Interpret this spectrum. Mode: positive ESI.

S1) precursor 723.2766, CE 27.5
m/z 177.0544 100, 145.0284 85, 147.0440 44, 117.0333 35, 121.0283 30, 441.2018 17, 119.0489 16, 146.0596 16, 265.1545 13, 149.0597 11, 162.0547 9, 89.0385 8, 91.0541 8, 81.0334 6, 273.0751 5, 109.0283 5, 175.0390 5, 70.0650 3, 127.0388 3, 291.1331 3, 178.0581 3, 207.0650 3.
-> Small ions: 109.0283 C6H5O2+, 91.0541 C7H7+, 89.0385 C7H5+, 81.0334 C5H5O+. Formula candidates: C37H43N2O13+, score 0.09. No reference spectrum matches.

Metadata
Study organism: Zea mays
Mass spectrometer: Q Exactive
Study: Reference metabolome of Zea mays, several tissues, redundant spectra removed
